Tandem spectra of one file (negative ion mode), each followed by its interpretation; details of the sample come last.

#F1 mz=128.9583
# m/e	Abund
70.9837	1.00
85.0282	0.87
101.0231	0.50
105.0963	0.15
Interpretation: Reads as inorganic or metal-containing ion. A better scan would help confirm this. The spectrum may be mixed. Retention 25.8 min. Energy setting: 21.5.

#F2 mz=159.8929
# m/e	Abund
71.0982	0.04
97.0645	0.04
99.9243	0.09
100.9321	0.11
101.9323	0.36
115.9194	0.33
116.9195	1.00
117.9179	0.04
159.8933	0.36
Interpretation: Reads as inorganic or metal-containing ion. The spectrum may be mixed. Retention 25.8 min. Energy setting: 21.5.

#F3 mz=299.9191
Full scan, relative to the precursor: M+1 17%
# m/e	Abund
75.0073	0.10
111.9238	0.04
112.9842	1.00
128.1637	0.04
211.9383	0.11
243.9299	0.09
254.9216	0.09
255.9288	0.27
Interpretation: Reads as inorganic or metal-containing ion. Retention 25.8 min. Energy setting: 21.5.

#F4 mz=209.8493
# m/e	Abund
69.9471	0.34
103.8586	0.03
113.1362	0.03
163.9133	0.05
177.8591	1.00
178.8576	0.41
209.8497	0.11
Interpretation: Reads as inorganic or metal-containing ion. A better scan would help confirm this. Retention 25.8 min. Energy setting: 21.5.

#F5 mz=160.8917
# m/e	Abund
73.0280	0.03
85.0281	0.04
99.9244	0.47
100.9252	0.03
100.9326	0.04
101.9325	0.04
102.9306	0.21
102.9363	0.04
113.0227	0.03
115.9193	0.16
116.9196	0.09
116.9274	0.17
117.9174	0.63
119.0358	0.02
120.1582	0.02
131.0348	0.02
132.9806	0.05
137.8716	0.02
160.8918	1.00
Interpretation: Reads as inorganic or metal-containing ion. The spectrum may be mixed. Retention 25.8 min. Energy setting: 21.5.

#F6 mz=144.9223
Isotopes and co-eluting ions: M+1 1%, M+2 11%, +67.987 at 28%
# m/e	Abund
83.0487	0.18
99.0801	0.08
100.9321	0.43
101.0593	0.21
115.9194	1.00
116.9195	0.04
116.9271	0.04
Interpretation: Reads as inorganic or metal-containing ion. Retention 25.8 min. Energy setting: 21.5.

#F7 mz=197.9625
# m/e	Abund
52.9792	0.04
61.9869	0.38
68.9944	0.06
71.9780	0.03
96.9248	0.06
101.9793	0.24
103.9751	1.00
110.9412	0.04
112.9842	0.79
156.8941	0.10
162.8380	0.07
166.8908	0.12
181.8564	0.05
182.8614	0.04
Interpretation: Reads as inorganic or metal-containing ion. Retention 25.8 min. Energy setting: 21.5.

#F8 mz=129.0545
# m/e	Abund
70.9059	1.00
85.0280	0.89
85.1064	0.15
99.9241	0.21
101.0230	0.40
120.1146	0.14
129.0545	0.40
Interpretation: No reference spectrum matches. No confident formula. Precursor loses C2H4 to 101.0230. The spectrum may be mixed. Retention 25.8 min. Energy setting: 21.5.

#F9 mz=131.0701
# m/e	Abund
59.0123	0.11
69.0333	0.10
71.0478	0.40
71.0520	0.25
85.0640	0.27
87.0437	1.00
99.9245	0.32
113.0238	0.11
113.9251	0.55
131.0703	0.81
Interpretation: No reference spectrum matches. No confident formula. Precursor loses C2H4O2 to 71.0478. The spectrum may be mixed. Retention 25.8 min. Energy setting: 21.5.

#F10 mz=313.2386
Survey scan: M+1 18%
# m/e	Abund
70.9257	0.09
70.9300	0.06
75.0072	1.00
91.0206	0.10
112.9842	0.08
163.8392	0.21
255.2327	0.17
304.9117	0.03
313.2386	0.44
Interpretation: Ion C18H33O4-, likely [M-H]- of C18H34O4; structure open. Some main peaks are unassigned, so the spectrum may be mixed. Retention 25.9 min. Energy setting: 21.5.

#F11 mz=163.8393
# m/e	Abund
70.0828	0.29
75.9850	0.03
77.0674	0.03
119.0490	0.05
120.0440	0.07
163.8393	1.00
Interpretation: Reads as inorganic or metal-containing ion. A better scan would help confirm this. Retention 25.8 min. Energy setting: 21.5.

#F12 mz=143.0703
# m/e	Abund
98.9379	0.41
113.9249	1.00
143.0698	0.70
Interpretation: Reads as inorganic or metal-containing ion. The spectrum may be mixed. Retention 25.8 min. Energy setting: 21.5.

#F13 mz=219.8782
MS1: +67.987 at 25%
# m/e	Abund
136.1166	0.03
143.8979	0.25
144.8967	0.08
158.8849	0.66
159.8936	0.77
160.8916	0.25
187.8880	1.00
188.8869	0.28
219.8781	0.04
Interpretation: Reads as inorganic or metal-containing ion. Retention 25.8 min. Energy setting: 21.5.

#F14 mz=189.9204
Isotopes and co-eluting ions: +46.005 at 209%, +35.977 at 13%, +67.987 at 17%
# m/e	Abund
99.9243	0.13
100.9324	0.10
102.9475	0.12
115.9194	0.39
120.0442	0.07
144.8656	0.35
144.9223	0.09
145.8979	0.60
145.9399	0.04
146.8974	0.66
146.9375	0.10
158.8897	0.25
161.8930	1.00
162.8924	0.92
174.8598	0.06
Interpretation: Reads as inorganic or metal-containing ion. Retention 25.8 min. Energy setting: 21.5.

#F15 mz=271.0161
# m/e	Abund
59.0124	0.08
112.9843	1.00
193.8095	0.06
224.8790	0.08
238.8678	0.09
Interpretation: Reads as inorganic or metal-containing ion. The spectrum may be mixed. Retention 25.8 min. Energy setting: 21.5.

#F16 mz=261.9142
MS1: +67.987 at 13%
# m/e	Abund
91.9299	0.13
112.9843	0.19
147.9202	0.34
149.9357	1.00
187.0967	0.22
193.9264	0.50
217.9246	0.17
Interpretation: Reads as inorganic or metal-containing ion. Retention 25.8 min. Energy setting: 21.5.

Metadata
Organism or sample type: Solanum lycopersicum
Instrument: Thermo Q Exactive Plus Orbitrap
Study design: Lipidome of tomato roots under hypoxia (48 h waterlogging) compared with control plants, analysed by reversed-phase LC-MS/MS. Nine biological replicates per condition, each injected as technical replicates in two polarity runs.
Material: roots
Strain: Moneymaker
Method: C30 reversed phase, negative mode
Treatment: hypoxia (48 h waterlogging)
Extract: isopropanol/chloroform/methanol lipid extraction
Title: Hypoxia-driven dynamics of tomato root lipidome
